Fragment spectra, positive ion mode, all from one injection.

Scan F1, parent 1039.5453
m/z 70.066 relInt 100.0 ion C4H8N+
m/z 72.081 relInt 12.8 ion C4H10N+
m/z 86.097 relInt 58.6 ion C5H12N+
m/z 91.926 relInt 8.9
m/z 120.081 relInt 14.6 ion C8H10N+
m/z 129.103 relInt 8.7
m/z 159.092 relInt 14.6 ion C10H11N2+
m/z 241.295 relInt 8.6
m/z 532.964 relInt 9.0
m/z 686.158 relInt 9.8
Interpretation: Tentative composition C50H75N10O14+. Confidence 0.76. Retention time: 3.4 min.

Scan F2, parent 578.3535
m/z 70.065 relInt 22.7 ion C4H8N+
m/z 72.081 relInt 9.7 ion C4H10N+
m/z 86.097 relInt 35.5 ion C5H12N+
m/z 278.184 relInt 12.6
m/z 324.189 relInt 23.8
m/z 368.216 relInt 8.8 ion C16H31N3NaO5+
m/z 421.243 relInt 40.9 ion C19H34N4NaO5+
m/z 465.269 relInt 38.6 ion C21H38N4NaO6+
m/z 534.327 relInt 17.3 ion C25H45N5NaO6+ (loss of C2H4O)
m/z 578.354 relInt 100.0 ion C27H49N5NaO7+ precursor
Interpretation: Likely formula C27H49N5O7 ([M+Na]+, ion C27H49N5NaO7+). Confidence 0.81. Retention time: 3.4 min.

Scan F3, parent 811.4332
m/z 70.065 relInt 84.8 ion C4H8N+
m/z 72.081 relInt 34.1 ion C4H10N+
m/z 84.045 relInt 14.2 ion C4H6NO+
m/z 84.081 relInt 29.5 ion C5H10N+
m/z 86.097 relInt 100.0 ion C5H12N+
m/z 120.081 relInt 21.7 ion C8H10N+
m/z 129.102 relInt 22.8
m/z 136.076 relInt 15.5 ion C8H10NO+
m/z 215.140 relInt 12.5 ion C10H19N2O3+
m/z 811.437 relInt 28.0 ion C38H60N8NaO10+ precursor
Interpretation: Likely formula C38H60N8O10 ([M+Na]+, ion C38H60N8NaO10+). Likely class: Polypeptides. This ion alone may not settle the call. Confidence 0.90. Retention time: 3.5 min.

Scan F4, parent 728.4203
m/z 70.065 relInt 95.1 ion C4H8N+
m/z 72.081 relInt 28.0 ion C4H10N+
m/z 86.097 relInt 100.0 ion C5H12N+
m/z 120.081 relInt 24.3 ion C8H10N+
m/z 129.102 relInt 17.2
m/z 136.076 relInt 12.7 ion C8H10NO+
m/z 173.129 relInt 21.3 ion C8H17N2O2+
m/z 199.181 relInt 13.1 ion C11H23N2O+
m/z 201.123 relInt 16.7 ion C9H17N2O3+
m/z 229.155 relInt 37.9 ion C11H21N2O3+
Interpretation: Tentative composition C33H58N7O11+. Confidence 0.58. Retention time: 3.5 min.

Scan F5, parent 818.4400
m/z 70.066 relInt 60.7 ion C4H8N+
m/z 72.081 relInt 18.7 ion C4H10N+
m/z 84.081 relInt 9.4 ion C5H10N+
m/z 86.097 relInt 63.4 ion C5H12N+
m/z 159.092 relInt 100.0 ion C10H11N2+
m/z 159.112 relInt 15.6
m/z 187.088 relInt 11.7
m/z 187.108 relInt 16.1 ion C8H15N2O3+
m/z 272.177 relInt 13.0 ion C16H22N3O+
m/z 373.188 relInt 22.8
Interpretation: Tentative composition C38H60N9O11+. Confidence 0.53. Retention time: 3.5 min.

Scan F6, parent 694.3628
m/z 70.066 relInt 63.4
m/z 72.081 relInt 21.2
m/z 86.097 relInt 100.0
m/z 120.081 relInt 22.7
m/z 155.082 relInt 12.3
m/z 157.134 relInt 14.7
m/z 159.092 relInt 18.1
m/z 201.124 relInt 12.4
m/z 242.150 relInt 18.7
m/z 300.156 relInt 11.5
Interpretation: Low-mass fragments fit 159.092 C10H11N2+, 157.134 C8H17N2O+, 155.082 C7H11N2O2+, 120.081 C8H10N+, 86.097 C5H12N+, 72.081 C4H10N+, 70.066 C4H8N+. No formula scored well. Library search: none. Retention time: 3.5 min.

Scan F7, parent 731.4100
m/z 70.066 relInt 46.8 ion C4H8N+
m/z 72.081 relInt 22.1 ion C4H10N+
m/z 84.045 relInt 13.9 ion C4H6NO+
m/z 86.097 relInt 100.0 ion C5H12N+
m/z 101.071 relInt 12.1 ion C4H9N2O+
m/z 102.055 relInt 11.8 ion C4H8NO2+
m/z 120.081 relInt 19.7 ion C8H10N+
m/z 136.076 relInt 13.3 ion C8H10NO+
m/z 215.139 relInt 19.3 ion C10H19N2O3+
m/z 228.135 relInt 14.1 ion C10H18N3O3+
Interpretation: Tentative composition C35H55N8O9+. A better scan would help confirm this. Confidence 0.67. Retention time: 3.5 min.
Ranked candidates for C35H54N8O9 [M+H]+: CC(C)CC(N)C(=O)N1CCCC1C(=O)NC(Cc1ccccc1)C(=O)NC(CC(N)=O)C(=O)NC(CCC(N)=O)C(=O)NC(CC(C)C)C(=O)O: 17%; not listed: 83%

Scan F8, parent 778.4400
m/z 70.066 relInt 54.6 ion C4H8N+
m/z 72.081 relInt 100.0 ion C4H10N+
m/z 86.097 relInt 84.6 ion C5H12N+
m/z 120.081 relInt 13.6 ion C8H10N+
m/z 136.076 relInt 34.6 ion C8H10NO+
m/z 143.082 relInt 17.4 ion C6H11N2O2+
m/z 185.165 relInt 14.9 ion C10H21N2O+
m/z 197.129 relInt 17.9 ion C10H17N2O2+
m/z 242.150 relInt 39.9 ion C11H20N3O3+
m/z 243.134 relInt 19.3 ion C11H19N2O4+
Interpretation: Tentative composition C37H60N7O11+. Confidence 0.60. Retention time: 3.5 min.

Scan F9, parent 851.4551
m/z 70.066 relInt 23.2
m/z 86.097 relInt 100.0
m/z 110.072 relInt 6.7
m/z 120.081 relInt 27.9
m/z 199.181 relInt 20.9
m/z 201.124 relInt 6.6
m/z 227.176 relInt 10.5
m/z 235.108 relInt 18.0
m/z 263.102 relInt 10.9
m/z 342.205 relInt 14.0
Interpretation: Low-mass fragments fit 120.081 C8H10N+, 110.072 C5H8N3+, 86.097 C5H12N+, 70.066 C4H8N+. No formula scored well. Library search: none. Retention time: 3.5 min.

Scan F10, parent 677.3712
m/z 70.066 relInt 100.0 ion C4H8N+
m/z 72.081 relInt 13.2 ion C4H10N+
m/z 86.097 relInt 47.0 ion C5H12N+
m/z 120.081 relInt 76.2 ion C8H10N+
m/z 127.087 relInt 15.9 ion C6H11N2O+
m/z 150.059 relInt 19.5 ion C5H12NO2S+
m/z 155.082 relInt 92.5 ion C7H11N2O2+
m/z 297.127 relInt 23.1
m/z 302.150 relInt 32.1
m/z 451.202 relInt 67.4 ion C21H31N4O5S+
Interpretation: Tentative composition C33H53N6O7S+. Confidence 0.62. Retention time: 3.6 min.

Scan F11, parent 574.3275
m/z 70.066 relInt 14.5 ion C4H8N+
m/z 72.081 relInt 24.1 ion C4H10N+
m/z 86.097 relInt 100.0 ion C5H12N+
m/z 120.081 relInt 7.9 ion C8H10N+
m/z 185.165 relInt 11.6 ion C10H21N2O+
m/z 213.160 relInt 6.8 ion C11H21N2O2+
m/z 215.122 relInt 63.3 ion C10H19N2OS+
m/z 219.134 relInt 6.3 ion C9H19N2O4+
m/z 243.117 relInt 49.7
m/z 356.201 relInt 31.6 ion C17H30N3O3S+
Interpretation: Tentative composition C26H48N5O7S+. Confidence 0.76. Retention time: 3.6 min.

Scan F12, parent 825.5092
m/z 70.066 relInt 98.0 ion C4H8N+
m/z 86.097 relInt 85.8 ion C5H12N+
m/z 127.087 relInt 13.8 ion C6H11N2O+
m/z 155.082 relInt 85.0 ion C7H11N2O2+
m/z 199.181 relInt 39.1 ion C11H23N2O+
m/z 227.176 relInt 32.6 ion C12H23N2O2+
m/z 256.130 relInt 15.1 ion C11H18N3O4+
m/z 284.124 relInt 100.0 ion C12H18N3O5+
m/z 397.209 relInt 38.0
m/z 486.257 relInt 70.5 ion C21H36N5O8+
Interpretation: Tentative composition C39H69N8O11+. Confidence 0.77. Retention time: 3.6 min.

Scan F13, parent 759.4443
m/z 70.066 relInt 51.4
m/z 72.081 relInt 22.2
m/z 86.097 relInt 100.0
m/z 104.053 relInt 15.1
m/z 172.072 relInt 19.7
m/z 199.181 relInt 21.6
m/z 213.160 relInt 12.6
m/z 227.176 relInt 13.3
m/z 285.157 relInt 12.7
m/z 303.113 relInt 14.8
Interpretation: Low-mass fragments fit 172.072 C6H10N3O3+, 86.097 C5H12N+, 72.081 C4H10N+, 70.066 C4H8N+. No formula scored well. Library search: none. Retention time: 3.6 min.

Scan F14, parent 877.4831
m/z 70.066 relInt 81.2 ion C4H8N+
m/z 72.081 relInt 40.9 ion C4H10N+
m/z 86.097 relInt 37.5 ion C5H12N+
m/z 125.071 relInt 45.7 ion C6H9N2O+
m/z 159.092 relInt 34.5 ion C10H11N2+
m/z 185.165 relInt 70.3 ion C10H21N2O+
m/z 213.160 relInt 100.0 ion C11H21N2O2+
m/z 256.146 relInt 49.4 ion C15H18N3O+
m/z 284.139 relInt 69.3 ion C16H18N3O2+
m/z 403.198 relInt 80.4
Interpretation: Likely Spinorphin, CC(C)CC(N)C(=O)NC(C(=O)NC(C(=O)NC(Cc1ccc(O)cc1)C(=O)N1CCCC1C(=O)NC(Cc1c[nH]c2ccccc12)C(=O)NC(C(=O)O)C(C)O)C(C)C)C(C)C or a close isomer (C45H64N8O10, [M+H]+). Likely class: Polypeptides. Confidence 0.72. Retention time: 3.6 min.
Ranked candidates for C45H64N8O10 [M+H]+: Spinorphin, CC(C)CC(N)C(=O)NC(C(=O)NC(C(=O)NC(Cc1ccc(O)cc1)C(=O)N1CCCC1C(=O)NC(Cc1c[nH]c2ccccc12)C(=O)NC(C(=O)O)C(C)O)C(C)C)C(C)C: 72%; not listed: 28%

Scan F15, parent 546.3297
m/z 70.066 relInt 100.0 ion C4H8N+
m/z 72.081 relInt 7.2 ion C4H10N+
m/z 84.045 relInt 3.9
m/z 86.097 relInt 67.3 ion C5H12N+
m/z 110.071 relInt 3.8
m/z 120.081 relInt 16.1 ion C8H10N+
m/z 159.092 relInt 10.1 ion C10H11N2+
m/z 217.118 relInt 4.2
m/z 263.139 relInt 82.3 ion C14H19N2O3+
m/z 264.142 relInt 4.9
Interpretation: Tentative composition C28H44N5O6+. Likely class: Polypeptides. Confidence 0.89. Retention time: 3.6 min.

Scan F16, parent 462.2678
m/z 126.022 relInt 100.0 ion C2H8NO3S+
m/z 159.117 relInt 35.4 ion C12H15+
m/z 161.133 relInt 27.1 ion C12H17+
m/z 185.133 relInt 17.2 ion C14H17+
m/z 199.148 relInt 22.0 ion C15H19+
m/z 208.064 relInt 24.9 ion C7H14NO4S+
m/z 213.164 relInt 18.9 ion C16H21+
m/z 319.242 relInt 24.0 ion C24H31+
m/z 337.253 relInt 41.7 ion C24H33O+
m/z 462.268 relInt 50.1 ion C26H40NO4S+ precursor
Interpretation: Tentative composition C26H40NO4S+. Confidence 0.64. Retention time: 3.7 min.

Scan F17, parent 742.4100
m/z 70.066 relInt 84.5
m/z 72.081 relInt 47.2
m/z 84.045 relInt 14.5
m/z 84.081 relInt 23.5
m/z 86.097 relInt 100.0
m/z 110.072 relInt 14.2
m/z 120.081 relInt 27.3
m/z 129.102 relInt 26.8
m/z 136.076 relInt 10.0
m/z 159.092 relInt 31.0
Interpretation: Low-mass fragments fit 159.092 C10H11N2+, 136.076 C8H10NO+, 120.081 C8H10N+, 110.072 C5H8N3+, 86.097 C5H12N+, 84.081 C5H10N+, 84.045 C4H6NO+, 72.081 C4H10N+, 70.066 C4H8N+. No formula scored well. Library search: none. Retention time: 3.7 min.

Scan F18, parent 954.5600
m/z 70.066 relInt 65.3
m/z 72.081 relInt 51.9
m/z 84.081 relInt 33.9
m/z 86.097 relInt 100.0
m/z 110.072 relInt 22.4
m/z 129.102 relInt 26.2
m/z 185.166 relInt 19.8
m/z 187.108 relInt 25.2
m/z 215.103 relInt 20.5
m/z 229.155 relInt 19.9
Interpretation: Low-mass fragments fit 110.072 C5H8N3+, 86.097 C5H12N+, 84.081 C5H10N+, 72.081 C4H10N+, 70.066 C4H8N+. No formula scored well. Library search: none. Retention time: 3.7 min.

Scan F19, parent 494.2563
m/z 70.066 relInt 36.2 ion C4H8N+
m/z 72.081 relInt 19.6 ion C4H10N+
m/z 86.097 relInt 63.1 ion C5H12N+
m/z 110.071 relInt 14.0
m/z 120.081 relInt 15.6 ion C8H10N+
m/z 126.022 relInt 24.2 ion C2H8NO3S+
m/z 209.133 relInt 100.0 ion C16H17+
m/z 333.223 relInt 23.6 ion C24H29O+
m/z 351.233 relInt 29.5 ion C24H31O2+
m/z 494.251 relInt 12.9
Interpretation: Tentative composition C26H40NO6S+. Likely class: Steroids and steroid derivatives. Confidence 0.58. Retention time: 3.8 min.

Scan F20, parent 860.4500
m/z 70.066 relInt 80.1 ion C4H8N+
m/z 72.081 relInt 46.6 ion C4H10N+
m/z 84.045 relInt 34.3 ion C4H6NO+
m/z 84.081 relInt 61.0 ion C5H10N+
m/z 86.097 relInt 100.0 ion C5H12N+
m/z 110.071 relInt 25.6 ion C5H8N3+
m/z 120.081 relInt 38.2 ion C8H10N+
m/z 129.103 relInt 71.7
m/z 136.076 relInt 25.7 ion C8H10NO+
m/z 204.087 relInt 20.2 ion C8H14NO5+
Interpretation: Tentative composition C43H63N7NaO10+. This ion alone may not settle the call. Confidence 0.68. Retention time: 3.8 min.

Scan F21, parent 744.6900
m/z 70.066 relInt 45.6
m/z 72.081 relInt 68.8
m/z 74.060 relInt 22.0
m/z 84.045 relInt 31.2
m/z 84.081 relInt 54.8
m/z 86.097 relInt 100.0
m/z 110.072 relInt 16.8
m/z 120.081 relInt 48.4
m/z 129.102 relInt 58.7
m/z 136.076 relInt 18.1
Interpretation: Low-mass fragments fit 136.076 C8H10NO+, 120.081 C8H10N+, 110.072 C5H8N3+, 86.097 C5H12N+, 84.081 C5H10N+, 84.045 C4H6NO+, 74.060 C3H8NO+, 72.081 C4H10N+, 70.066 C4H8N+. No formula scored well. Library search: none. Retention time: 3.8 min.

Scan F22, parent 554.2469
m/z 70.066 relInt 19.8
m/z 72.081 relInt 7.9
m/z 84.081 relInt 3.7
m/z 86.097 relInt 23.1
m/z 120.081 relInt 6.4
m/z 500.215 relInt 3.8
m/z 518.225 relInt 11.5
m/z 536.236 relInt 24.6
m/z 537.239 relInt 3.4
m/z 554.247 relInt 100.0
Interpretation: Mass differences fit H2O to 536.236, 2 H2O to 518.225, 3 H2O to 500.215. Low-mass fragments fit 120.081 C8H10N+, 86.097 C5H12N+, 84.081 C5H10N+, 72.081 C4H10N+, 70.066 C4H8N+. Ranked ion formulas (unconfirmed): C27H37N3NaO8+ 0.20. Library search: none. Retention time: 3.8 min.

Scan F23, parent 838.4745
m/z 70.066 relInt 67.2 ion C4H8N+
m/z 72.081 relInt 34.9 ion C4H10N+
m/z 84.081 relInt 18.7 ion C5H10N+
m/z 86.097 relInt 55.3 ion C5H12N+
m/z 120.081 relInt 24.5 ion C8H10N+
m/z 129.102 relInt 18.5
m/z 136.076 relInt 21.4 ion C8H10NO+
m/z 187.144 relInt 44.4 ion C9H19N2O2+
m/z 215.139 relInt 100.0 ion C10H19N2O3+
m/z 314.207 relInt 19.4 ion C13H26N6O3+•
Interpretation: Likely formula C43H63N7O10 ([M+H]+, ion C43H64N7O10+). Likely class: Carboxylic acids and derivatives. Confidence 0.73. Retention time: 3.8 min.

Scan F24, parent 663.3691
m/z 70.066 relInt 48.0 ion C4H8N+
m/z 72.081 relInt 26.3 ion C4H10N+
m/z 84.081 relInt 16.5 ion C5H10N+
m/z 86.097 relInt 68.0 ion C5H12N+
m/z 120.081 relInt 19.8 ion C8H10N+
m/z 129.102 relInt 20.1
m/z 308.159 relInt 21.3 ion C13H23N3NaO4+
m/z 407.228 relInt 24.1
m/z 550.285 relInt 46.2 ion C24H41N5NaO8+
m/z 663.371 relInt 100.0 ion C30H52N6NaO9+ precursor
Interpretation: Likely formula C30H52N6O9 ([M+Na]+, ion C30H52N6NaO9+). This ion alone may not settle the call. Confidence 0.75. Retention time: 3.8 min.

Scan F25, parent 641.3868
m/z 70.066 relInt 45.0 ion C4H8N+
m/z 72.081 relInt 10.9 ion C4H10N+
m/z 86.097 relInt 100.0 ion C5H12N+
m/z 183.077 relInt 10.0 ion C8H11N2O3+
m/z 201.087 relInt 12.1 ion C8H13N2O4+
m/z 229.155 relInt 36.2 ion C11H21N2O3+
m/z 268.166 relInt 7.6 ion C13H22N3O3+
m/z 286.176 relInt 9.7 ion C13H24N3O4+
m/z 296.161 relInt 27.7 ion C14H22N3O4+
m/z 314.171 relInt 39.0 ion C14H24N3O5+
Interpretation: Likely formula C30H52N6O9 ([M+H]+, ion C30H53N6O9+). Confidence 0.81. Retention time: 3.8 min.

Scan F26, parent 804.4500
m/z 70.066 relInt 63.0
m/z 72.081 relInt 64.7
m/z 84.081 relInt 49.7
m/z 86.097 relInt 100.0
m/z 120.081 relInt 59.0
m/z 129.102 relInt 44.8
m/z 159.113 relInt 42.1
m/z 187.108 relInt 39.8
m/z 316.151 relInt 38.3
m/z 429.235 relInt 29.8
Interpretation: Low-mass fragments fit 159.113 C7H15N2O2+, 120.081 C8H10N+, 86.097 C5H12N+, 84.081 C5H10N+, 72.081 C4H10N+, 70.066 C4H8N+. No formula scored well. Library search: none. Retention time: 3.8 min.

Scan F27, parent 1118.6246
m/z 70.066 relInt 70.8 ion C4H8N+
m/z 72.081 relInt 34.8 ion C4H10N+
m/z 86.097 relInt 42.9 ion C5H12N+
m/z 125.071 relInt 47.8 ion C6H9N2O+
m/z 199.181 relInt 54.3 ion C11H23N2O+
m/z 227.176 relInt 100.0 ion C12H23N2O2+
m/z 256.146 relInt 43.2
m/z 284.140 relInt 55.9 ion C16H18N3O2+
m/z 326.244 relInt 36.0 ion C17H32N3O3+
m/z 531.257 relInt 46.8
Interpretation: Tentative composition C56H84N11O13+. Likely class: Polypeptides. Confidence 0.77. Retention time: 3.8 min.

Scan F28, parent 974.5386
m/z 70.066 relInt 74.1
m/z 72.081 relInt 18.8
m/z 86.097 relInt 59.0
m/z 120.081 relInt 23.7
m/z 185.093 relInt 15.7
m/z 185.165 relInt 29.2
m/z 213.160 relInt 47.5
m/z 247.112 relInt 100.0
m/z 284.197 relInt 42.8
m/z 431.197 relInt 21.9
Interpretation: Low-mass fragments fit 120.081 C8H10N+, 86.097 C5H12N+, 72.081 C4H10N+, 70.066 C4H8N+. No formula scored well. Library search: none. Retention time: 3.8 min.

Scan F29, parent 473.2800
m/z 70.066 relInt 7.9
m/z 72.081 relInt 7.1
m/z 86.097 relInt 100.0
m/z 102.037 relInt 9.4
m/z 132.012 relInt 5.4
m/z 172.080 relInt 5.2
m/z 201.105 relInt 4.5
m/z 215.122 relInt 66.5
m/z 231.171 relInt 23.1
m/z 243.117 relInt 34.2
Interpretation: Low-mass fragments fit 86.097 C5H12N+, 72.081 C4H10N+, 70.066 C4H8N+. Ranked ion formulas (unconfirmed): C22H41N4O5S+ 0.21. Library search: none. Retention time: 3.9 min.

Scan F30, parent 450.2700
m/z 86.097 relInt 35.7 ion C5H12N+
m/z 122.027 relInt 36.6 ion C3H8NO2S+
m/z 126.022 relInt 68.7 ion C2H8NO3S+
m/z 135.117 relInt 55.9 ion C10H15+
m/z 147.117 relInt 81.2 ion C11H15+
m/z 157.123 relInt 55.8 ion C9H17O2+
m/z 161.133 relInt 100.0 ion C12H17+
m/z 173.118 relInt 53.0 ion C9H17O3+
m/z 177.128 relInt 33.8 ion C12H17O+
m/z 450.269 relInt 71.0 ion C25H40NO4S+ precursor
Interpretation: Tentatively CC(CC(=O)NCCS(=O)(=O)O)C1CCC2C3C(O)CC4CC(O)CCC4(C)C3CCC12C or a related isomer (C25H43NO6S, [M+H-2H2O]+). Likely class: Steroids and steroid derivatives. Confidence 0.65. Retention time: 3.9 min.

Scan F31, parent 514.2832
m/z 70.065 relInt 38.2 ion C4H8N+
m/z 72.081 relInt 20.8 ion C4H10N+
m/z 86.097 relInt 61.1 ion C5H12N+
m/z 126.022 relInt 100.0 ion C2H8NO3S+
m/z 244.129 relInt 13.2 ion C16H20S+•
m/z 253.196 relInt 14.0 ion C19H25+
m/z 255.211 relInt 13.9 ion C19H27+
m/z 335.238 relInt 22.9 ion C24H31O+
m/z 460.251 relInt 13.1 ion C26H38NO4S+ (loss of 3 H2O)
m/z 478.263 relInt 15.1 ion C26H40NO5S+ (loss of 2 H2O)
Interpretation: Likely formula C26H43NO7S ([M+H]+, ion C26H44NO7S+). Likely class: Steroids and steroid derivatives. Confidence 0.88. Retention time: 3.9 min.
Ranked candidates for C26H43NO7S [M+H]+: 7-oxo-taurodeoxycholate, CC(CCC(=O)NCCS(=O)(=O)O)C1CCC2C3C(=O)CC4CC(O)CCC4(C)C3CC(O)C12C: 18%; CC(CCC(=O)NCCS(=O)(=O)O)C1CCC2C3C(=O)C(O)C4CC(O)CCC4(C)C3CCC12C (in silico): 4%; CC(CCC(=O)NCCS(=O)(=O)O)C1CC(O)C2=C3CCC4CC(O)CCC4(C)C3CC(O)C21C (in silico): 3%; not listed: 75%

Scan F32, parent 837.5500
m/z 70.066 relInt 100.0 ion C4H8N+
m/z 72.081 relInt 35.2 ion C4H10N+
m/z 84.081 relInt 30.8 ion C5H10N+
m/z 86.097 relInt 79.8 ion C5H12N+
m/z 120.081 relInt 27.6 ion C8H10N+
m/z 129.102 relInt 24.4
m/z 183.149 relInt 71.2 ion C10H19N2O+
m/z 211.145 relInt 89.1 ion C11H19N2O2+
m/z 215.139 relInt 30.5 ion C10H19N2O3+
m/z 310.213 relInt 48.0 ion C16H28N3O3+
Interpretation: Tentative composition C41H73N8O10+. Confidence 0.69. Retention time: 3.9 min.

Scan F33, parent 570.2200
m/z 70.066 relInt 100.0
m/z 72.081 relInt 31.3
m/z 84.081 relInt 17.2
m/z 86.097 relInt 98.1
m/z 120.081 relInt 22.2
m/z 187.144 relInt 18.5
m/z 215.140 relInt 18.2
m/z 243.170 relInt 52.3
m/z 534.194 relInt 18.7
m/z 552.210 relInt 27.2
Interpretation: Mass differences fit H2O to 552.210. Low-mass fragments fit 120.081 C8H10N+, 86.097 C5H12N+, 84.081 C5H10N+, 72.081 C4H10N+, 70.066 C4H8N+. No formula scored well. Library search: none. Retention time: 3.9 min.

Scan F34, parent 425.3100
m/z 70.066 relInt 8.3 ion C4H8N+
m/z 72.081 relInt 41.4 ion C4H10N+
m/z 86.097 relInt 80.1 ion C5H12N+
m/z 120.081 relInt 6.9 ion C8H10N+
m/z 171.149 relInt 7.6 ion C9H19N2O+
m/z 199.181 relInt 65.6 ion C11H23N2O+
m/z 213.160 relInt 8.0 ion C11H21N2O2+
m/z 227.176 relInt 100.0 ion C12H23N2O2+
m/z 281.223 relInt 7.9 ion C16H29N2O2+
m/z 326.245 relInt 16.6 ion C17H32N3O3+ (loss of C5H9NO)
Interpretation: Tentative composition C22H41N4O4+. Confidence 0.59. Retention time: 3.9 min.

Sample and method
Sample origin: Mus musculus
Acquired on: Q Exactive
Study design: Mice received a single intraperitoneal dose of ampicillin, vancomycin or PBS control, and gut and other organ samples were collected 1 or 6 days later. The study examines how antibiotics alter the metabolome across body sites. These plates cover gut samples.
Sample metadata: material: duodenum; method: reverse phase C18, positive ESI, Q Exactive; extract: methanol-water (1:1)
Project: ABX 3D Mouse Plates 1-16
Tags: 3DMouse
Accession: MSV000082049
